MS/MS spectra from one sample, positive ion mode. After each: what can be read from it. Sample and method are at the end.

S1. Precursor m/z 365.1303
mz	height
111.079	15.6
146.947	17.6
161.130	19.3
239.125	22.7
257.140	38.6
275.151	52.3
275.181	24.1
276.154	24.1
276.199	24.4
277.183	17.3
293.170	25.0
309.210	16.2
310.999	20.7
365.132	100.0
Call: No formula scored well. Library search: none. RT 330 s.

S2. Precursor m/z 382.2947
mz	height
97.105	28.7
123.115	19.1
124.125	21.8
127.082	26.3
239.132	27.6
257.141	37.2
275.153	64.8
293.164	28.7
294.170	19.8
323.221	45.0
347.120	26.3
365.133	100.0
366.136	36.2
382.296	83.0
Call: Tentative composition C22H40NO4+. Much of the strong signal is not assigned to this ion. RT 330 s.

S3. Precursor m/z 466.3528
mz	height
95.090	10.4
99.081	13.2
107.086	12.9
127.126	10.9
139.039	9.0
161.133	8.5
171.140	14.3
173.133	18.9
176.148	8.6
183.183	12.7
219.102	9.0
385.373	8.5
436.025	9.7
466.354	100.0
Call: Tentative composition C27H48NO5+. RT 332 s.

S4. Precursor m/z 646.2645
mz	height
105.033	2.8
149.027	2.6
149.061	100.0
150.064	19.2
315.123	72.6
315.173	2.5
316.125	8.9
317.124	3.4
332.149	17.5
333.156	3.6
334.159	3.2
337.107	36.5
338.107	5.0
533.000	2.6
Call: [2M+NH4]+ of C18H18O5, probably Diethylene glycol dibenzoate, O=C(OCCOCCOC(=O)c1ccccc1)c1ccccc1. This ion alone may not settle the call. RT 335 s.
Peak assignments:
149.061 = C9H9O2+ (piece *CCOC(=O)c1ccccc1)
315.123 = C18H19O5+
332.149 = C18H22NO5+
337.107 = C20H17O5+
338.107 = C12H20NO10+

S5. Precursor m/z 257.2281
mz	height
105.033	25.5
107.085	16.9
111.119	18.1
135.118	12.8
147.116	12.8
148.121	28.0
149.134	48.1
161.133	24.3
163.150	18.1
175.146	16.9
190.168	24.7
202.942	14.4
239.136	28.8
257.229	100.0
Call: Low-mass fragments fit 161.133 C12H17+, 149.134 C11H17+, 135.118 C10H15+, 107.085 C8H11+. No formula scored well. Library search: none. RT 340 s.

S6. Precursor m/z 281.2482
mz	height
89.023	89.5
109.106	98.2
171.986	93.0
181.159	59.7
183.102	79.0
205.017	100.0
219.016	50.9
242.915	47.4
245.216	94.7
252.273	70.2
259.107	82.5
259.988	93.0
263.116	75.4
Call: Tentative composition C18H33O2+. This scan alone may not settle the call. Much of the strong signal is not assigned to this ion. RT 341 s.

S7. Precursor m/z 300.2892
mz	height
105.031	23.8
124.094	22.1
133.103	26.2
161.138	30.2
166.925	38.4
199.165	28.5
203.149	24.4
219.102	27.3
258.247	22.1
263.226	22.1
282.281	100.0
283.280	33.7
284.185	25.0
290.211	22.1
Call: Ion formula C18H38NO2+; adduct and structure open. Much of the strong signal is not assigned to this ion. RT 342 s.

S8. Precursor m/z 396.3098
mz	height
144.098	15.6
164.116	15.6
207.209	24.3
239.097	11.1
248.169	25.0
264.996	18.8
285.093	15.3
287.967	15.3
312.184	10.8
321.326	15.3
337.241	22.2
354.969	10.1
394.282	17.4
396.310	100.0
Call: Tentative composition C23H42NO4+. This scan alone may not settle the call. Much of the strong signal is not assigned to this ion. RT 343 s.

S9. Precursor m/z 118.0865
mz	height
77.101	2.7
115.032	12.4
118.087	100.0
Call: Tentative composition C5H12NO2+. This scan alone may not settle the call. RT 348 s.

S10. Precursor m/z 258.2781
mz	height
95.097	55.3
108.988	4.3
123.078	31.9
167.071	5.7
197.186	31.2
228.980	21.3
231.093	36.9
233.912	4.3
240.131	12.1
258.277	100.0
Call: Tentative composition C16H36NO+. This scan alone may not settle the call. Much of the strong signal is not assigned to this ion. RT 349 s.

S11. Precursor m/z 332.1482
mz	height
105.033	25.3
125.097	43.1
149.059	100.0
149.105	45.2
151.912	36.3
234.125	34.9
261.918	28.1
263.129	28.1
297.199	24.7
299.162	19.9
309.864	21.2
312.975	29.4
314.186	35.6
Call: Tentative composition C18H22NO5+. This scan alone may not settle the call. RT 349 s.
Peak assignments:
105.033 = C7H5O+
125.097 = C8H13O+
149.059 = C9H9O2+
263.129 = C15H19O4+

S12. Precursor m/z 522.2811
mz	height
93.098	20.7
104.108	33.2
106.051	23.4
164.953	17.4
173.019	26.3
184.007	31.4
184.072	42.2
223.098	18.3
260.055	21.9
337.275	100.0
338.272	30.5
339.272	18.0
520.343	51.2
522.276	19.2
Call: Tentatively the lipid LPS 18:2 (C24H44NO9P, [M+H]+). This scan alone may not settle the call. RT 350 s.
Peak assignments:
104.108 = C5H14NO+
106.051 = C3H8NO3+
184.072 = C5H15NO4P+
223.098 = C12H15O4+
260.055 = C13H10NO5+
337.275 = C21H37O3+

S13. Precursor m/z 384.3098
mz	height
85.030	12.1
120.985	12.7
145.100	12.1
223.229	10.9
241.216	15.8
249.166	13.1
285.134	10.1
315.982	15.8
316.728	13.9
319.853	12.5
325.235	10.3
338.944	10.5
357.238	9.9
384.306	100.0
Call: Mass differences fit C3H9N to 325.235. No formula scored well. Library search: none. RT 352 s.

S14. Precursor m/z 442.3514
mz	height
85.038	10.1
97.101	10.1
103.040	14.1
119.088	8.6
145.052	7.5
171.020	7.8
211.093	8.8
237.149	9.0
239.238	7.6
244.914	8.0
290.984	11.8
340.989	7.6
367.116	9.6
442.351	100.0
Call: Low-mass fragments fit 97.101 C7H13+, 85.038 C3H5N2O+. No formula scored well. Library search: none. RT 353 s.

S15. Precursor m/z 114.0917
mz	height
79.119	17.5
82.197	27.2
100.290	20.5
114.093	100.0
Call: Ion formula C6H12NO+; adduct and structure open. This scan alone may not settle the call. RT 353 s.

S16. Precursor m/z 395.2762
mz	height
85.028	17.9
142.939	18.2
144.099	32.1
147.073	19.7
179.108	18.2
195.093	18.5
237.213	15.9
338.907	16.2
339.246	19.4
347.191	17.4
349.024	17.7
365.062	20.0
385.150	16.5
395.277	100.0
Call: Tentative composition C21H40NaO5+. This ion alone may not settle the call. Much of the strong signal is not assigned to this ion. RT 354 s.

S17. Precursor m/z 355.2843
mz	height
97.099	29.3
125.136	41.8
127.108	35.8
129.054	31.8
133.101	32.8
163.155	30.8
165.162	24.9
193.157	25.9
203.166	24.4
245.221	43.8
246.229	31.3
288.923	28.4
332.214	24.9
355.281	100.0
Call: Tentative composition C21H39O4+. Much of the strong signal is not assigned to this ion. RT 354 s.

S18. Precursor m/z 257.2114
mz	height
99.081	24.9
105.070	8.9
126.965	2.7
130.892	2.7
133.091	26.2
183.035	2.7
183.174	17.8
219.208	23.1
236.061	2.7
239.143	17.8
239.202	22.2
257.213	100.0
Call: Tentative composition C15H29O3+. This ion alone may not settle the call. RT 354 s.

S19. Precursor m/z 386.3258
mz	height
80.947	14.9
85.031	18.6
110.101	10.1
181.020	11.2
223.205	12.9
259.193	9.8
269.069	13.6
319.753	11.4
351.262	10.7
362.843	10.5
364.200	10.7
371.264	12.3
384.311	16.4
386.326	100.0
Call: Tentative composition C22H44NO4+. This scan alone may not settle the call. RT 355 s.

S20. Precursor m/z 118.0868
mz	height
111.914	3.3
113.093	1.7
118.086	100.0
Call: Tentative composition C5H12NO2+. This scan alone may not settle the call. RT 356 s.

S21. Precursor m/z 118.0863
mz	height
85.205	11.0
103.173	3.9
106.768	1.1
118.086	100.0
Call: Tentative composition C5H12NO2+. This scan alone may not settle the call. RT 357 s.

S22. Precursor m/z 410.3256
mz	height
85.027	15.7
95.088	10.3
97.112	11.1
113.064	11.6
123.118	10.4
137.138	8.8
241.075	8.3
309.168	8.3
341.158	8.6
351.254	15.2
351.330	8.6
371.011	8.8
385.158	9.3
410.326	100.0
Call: Tentative composition C24H44NO4+. RT 358 s.

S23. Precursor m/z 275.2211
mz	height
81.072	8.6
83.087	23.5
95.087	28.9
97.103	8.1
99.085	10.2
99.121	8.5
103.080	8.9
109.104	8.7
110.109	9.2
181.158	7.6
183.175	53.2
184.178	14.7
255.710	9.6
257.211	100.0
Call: [M+H]+ of MG 12:0, C15H30O4. This scan alone may not settle the call. RT 359 s.
Peak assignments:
181.158 = C12H21O+
183.175 = C12H23O+
257.211 = C15H29O3+

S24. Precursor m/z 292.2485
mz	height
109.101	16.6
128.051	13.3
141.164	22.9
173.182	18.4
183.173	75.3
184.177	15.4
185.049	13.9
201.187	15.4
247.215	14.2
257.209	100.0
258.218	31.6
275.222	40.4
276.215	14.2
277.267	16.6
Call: Likely the lipid MG 12:0 (C15H30O4, [M+NH4]+). RT 361 s.
Peak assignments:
109.101 = C8H13+
141.164 = C10H21+
183.173 = C12H23O+
257.209 = C15H29O3+
275.222 = C15H31O4+
276.215 = C14H30NO4+

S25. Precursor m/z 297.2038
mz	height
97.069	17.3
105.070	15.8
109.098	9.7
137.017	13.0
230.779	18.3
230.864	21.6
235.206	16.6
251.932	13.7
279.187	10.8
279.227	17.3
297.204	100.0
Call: Ion formula C15H30NaO4+; adduct and structure open. This ion alone may not settle the call. RT 362 s.

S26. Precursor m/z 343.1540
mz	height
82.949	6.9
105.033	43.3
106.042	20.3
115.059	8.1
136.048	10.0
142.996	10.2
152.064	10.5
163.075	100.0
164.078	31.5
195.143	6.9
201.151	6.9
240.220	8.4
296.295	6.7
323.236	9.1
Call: [M+H]+ of C20H22O5; best candidate, uncertain: Di(propylene glycol) dibenzoate, CC(COCC(C)OC(=O)c1ccccc1)OC(=O)c1ccccc1. This scan alone may not settle the call. RT 368 s.
Peak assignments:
105.033 = C7H5O+
163.075 = C10H11O2+
Candidates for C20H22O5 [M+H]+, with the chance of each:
Di(propylene glycol) dibenzoate, CC(COCC(C)OC(=O)c1ccccc1)OC(=O)c1ccccc1 0.50
2-(2-benzoyloxypropoxy)propyl benzoate, CC(COC(=O)c1ccccc1)OCC(C)OC(=O)c1ccccc1 0.06
3-(3-benzoyloxypropoxy)propyl benzoate, O=C(OCCCOCCCOC(=O)c1ccccc1)c1ccccc1 0.05
something else 0.39

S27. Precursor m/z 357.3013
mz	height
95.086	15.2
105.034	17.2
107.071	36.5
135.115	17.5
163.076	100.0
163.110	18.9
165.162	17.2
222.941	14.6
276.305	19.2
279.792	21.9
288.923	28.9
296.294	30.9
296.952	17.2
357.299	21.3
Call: Ion formula C21H41O4+; adduct and structure open. This scan alone may not settle the call. RT 370 s.

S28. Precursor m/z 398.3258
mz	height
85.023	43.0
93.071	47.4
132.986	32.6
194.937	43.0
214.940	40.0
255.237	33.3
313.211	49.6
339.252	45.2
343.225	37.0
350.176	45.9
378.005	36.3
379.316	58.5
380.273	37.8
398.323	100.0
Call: Tentative composition C23H44NO4+. This scan alone may not settle the call. Much of the strong signal is not assigned to this ion. RT 370 s.

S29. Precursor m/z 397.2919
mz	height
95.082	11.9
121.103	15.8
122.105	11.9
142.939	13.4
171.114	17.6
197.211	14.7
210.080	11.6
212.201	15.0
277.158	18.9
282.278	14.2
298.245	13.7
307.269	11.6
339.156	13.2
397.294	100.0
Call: Tentative composition C21H42NaO5+. This ion alone may not settle the call. RT 372 s.

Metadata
Organism: Homo sapiens
Instrument: maXis
This injection: material: skin swab, Armpit; method: C18 positive ESI, maXis Q-TOF; treatment: personal products resumed; time: week 9; clinical group: healthy
Data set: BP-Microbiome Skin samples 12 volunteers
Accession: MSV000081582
